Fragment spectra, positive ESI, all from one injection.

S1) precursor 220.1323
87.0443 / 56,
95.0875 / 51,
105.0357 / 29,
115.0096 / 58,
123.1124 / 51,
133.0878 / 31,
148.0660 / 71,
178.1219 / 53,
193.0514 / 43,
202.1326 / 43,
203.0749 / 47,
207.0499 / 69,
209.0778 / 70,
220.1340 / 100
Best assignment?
Tentative composition C13H18NO2+. A better scan would help confirm this. Some main peaks are unassigned, so the spectrum may be mixed. Retention time: 188 s.

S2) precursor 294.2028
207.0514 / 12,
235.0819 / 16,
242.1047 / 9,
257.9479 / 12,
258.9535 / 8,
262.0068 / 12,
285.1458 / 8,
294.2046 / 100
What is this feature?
The ion is C15H29NNaO3+. This ion alone may not settle the call. Retention time: 345 s.

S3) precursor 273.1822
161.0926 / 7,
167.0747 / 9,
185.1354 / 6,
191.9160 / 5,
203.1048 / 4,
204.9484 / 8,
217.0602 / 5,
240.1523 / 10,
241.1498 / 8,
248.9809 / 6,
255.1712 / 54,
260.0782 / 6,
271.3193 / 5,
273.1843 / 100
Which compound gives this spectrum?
Formula candidates: C13H25N2O4+, score 0.40. Neutral losses: H2O to 255.1712. Retention time: 374 s.

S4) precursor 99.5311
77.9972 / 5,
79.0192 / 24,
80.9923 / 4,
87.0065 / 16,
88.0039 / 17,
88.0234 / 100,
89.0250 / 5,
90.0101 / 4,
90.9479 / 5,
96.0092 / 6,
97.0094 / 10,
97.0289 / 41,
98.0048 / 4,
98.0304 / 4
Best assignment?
Unassigned. Retention time: 599 s.

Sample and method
Organism or sample type: Homo sapiens
MS platform: maXis
Run details: method: C18 reverse phase, ESI positive, maXis; material: facial skin swab; extract: ethanol-water 1:1; clinical group: healthy
Study: Shiseido skin samples
